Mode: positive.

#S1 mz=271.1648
55.0175 9 C3H3O+
55.0537 24 C4H7+
67.0544 16 C5H7+
69.0346 8
79.0535 9 C6H7+
83.0481 7 C5H7O+
83.0597 21 C4H7N2+
84.0446 40 C4H6NO+
97.1012 43 C7H13+
99.1156 7
100.8582 9
101.0691 16
102.0544 9 C4H8NO2+
107.0838 9
121.0626 7
125.0957 43 C8H13O+
129.0653 36 C5H9N2O2+
130.0497 100 C5H8NO3+
147.0766 22 C5H11N2O3+
162.8779 11
166.8721 8
210.9809 7
Interpretation: A weak lead: FA 8:1 amide of glutamine, C13H22N2O4, [M+H]+. Observed at 13.5 min.

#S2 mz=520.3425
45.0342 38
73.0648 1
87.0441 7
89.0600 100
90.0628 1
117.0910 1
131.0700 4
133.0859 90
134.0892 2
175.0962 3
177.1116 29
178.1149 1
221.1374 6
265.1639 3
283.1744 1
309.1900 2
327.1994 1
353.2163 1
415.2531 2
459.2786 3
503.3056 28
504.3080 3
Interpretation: Fragments with one fitting formula: 89.0600 C4H9O2+, 87.0441 C4H7O2+, 45.0342 C2H5O+. Observed at 13.1 min.

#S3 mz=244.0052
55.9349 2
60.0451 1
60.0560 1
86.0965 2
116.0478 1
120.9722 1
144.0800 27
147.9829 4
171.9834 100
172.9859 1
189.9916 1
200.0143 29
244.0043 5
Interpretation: Mass differences fit CO2 to 200.0143. Observed at 13.4 min.

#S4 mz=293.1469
43.0193 4
72.0802 3 C4H10N+
110.0702 3
123.0535 13 C4H8N2NaO+
124.0369 11 C4H7NNaO2+
130.0655 2 C9H8N+
137.0568 3 C6H10NaO2+
151.0213 4
151.0471 17 C5H8N2NaO2+
152.0305 29 C5H7NNaO3+
160.0594 4 C6H10NO4+
169.0575 25 C5H10N2NaO3+
173.0599 3 C11H9O2+
179.0661 4
205.0291 6
208.0133 7
229.0967 4
248.1226 5
261.1097 3
275.1331 7
276.1183 9 C13H19NNaO4+ (NH3 lost)
293.1455 100 precursor
Interpretation: A weak lead: FA 8:1 amide of glutamine, C13H22N2O4, [M+Na]+. Observed at 13.5 min.

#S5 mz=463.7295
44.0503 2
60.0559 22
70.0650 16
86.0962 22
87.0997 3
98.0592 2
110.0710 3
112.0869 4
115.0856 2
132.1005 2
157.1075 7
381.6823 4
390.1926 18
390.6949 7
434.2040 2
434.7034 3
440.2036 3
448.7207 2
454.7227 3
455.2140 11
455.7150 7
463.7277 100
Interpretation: Fragments with one fitting formula: 157.1075 C6H13N4O+, 115.0856 C5H11N2O+, 86.0962 C5H12N+, 70.0650 C4H8N+, 44.0503 C2H6N+. Observed at 13.3 min.

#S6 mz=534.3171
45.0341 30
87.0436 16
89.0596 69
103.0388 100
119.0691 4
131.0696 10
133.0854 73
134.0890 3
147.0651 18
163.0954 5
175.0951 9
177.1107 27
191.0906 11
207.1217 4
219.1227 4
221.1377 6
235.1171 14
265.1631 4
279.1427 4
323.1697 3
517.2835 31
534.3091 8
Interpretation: Tentative formulas, best first: C26H49NO8P+ 0.24; C28H44N3O7+ 0.10. Fragments with one fitting formula: 103.0388 C4H7O3+, 89.0596 C4H9O2+, 87.0436 C4H7O2+, 45.0341 C2H5O+. Observed at 13.0 min.

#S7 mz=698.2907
159.0904 1 C10H11N2+
228.0941 1
296.1532 3
306.1297 2
324.1423 8
452.0820 2 C20H14N5O8+
453.1827 3
508.1784 2
531.7783 1
557.9394 2
561.2878 2
591.2202 1 C29H31N6O8+
593.2534 2 C26H37N6O10+
611.2482 2 C29H35N6O9+ (C2H5N3O lost)
652.2697 1
652.7316 2
653.2667 1 C30H37N8O9+ (CH3NO lost)
670.2967 4 C30H40N9O9+ (CO lost)
671.7966 1
680.2748 30 C31H38N9O9+ (H2O lost)
681.2835 5 C31H39N9O9+•
698.2889 100 precursor
Interpretation: Ion C31H40N9O10+, likely [M+H]+ of C31H39N9O10; structure open. Class: Carboxylic acids and derivatives. Observed at 13.4 min.
Chance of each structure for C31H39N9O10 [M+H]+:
- CC1NC(=O)C(CO)NC(=O)C(Cc2cnc[nH]2)NC(=O)C(Cc2c[nH]c3ccccc23)NC(=O)C(CCC(=O)O)NC(=O)C(CO)NC1=O (in silico) (0.05)
- CC1NC(=O)C(CO)NC(=O)C(CCC(=O)O)NC(=O)C(Cc2c[nH]c3ccccc23)NC(=O)C(Cc2cnc[nH]2)NC(=O)C(CO)NC1=O (in silico) (0.05)
- other (0.90)

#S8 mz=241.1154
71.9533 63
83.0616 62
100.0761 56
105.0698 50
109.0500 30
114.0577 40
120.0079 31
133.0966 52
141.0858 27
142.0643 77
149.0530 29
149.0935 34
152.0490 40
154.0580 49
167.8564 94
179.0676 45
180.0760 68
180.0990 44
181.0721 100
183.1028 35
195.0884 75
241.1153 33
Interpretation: Fragments with one fitting formula: 133.0966 C5H13N2O2+, 100.0761 C5H10NO+. Observed at 13.0 min.

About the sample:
Sample origin: Homo sapiens
Instrument: 6545 Q-TOF LC/MS
Study: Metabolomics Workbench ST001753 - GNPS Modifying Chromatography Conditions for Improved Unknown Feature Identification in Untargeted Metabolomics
Tags: GNPS
Accession: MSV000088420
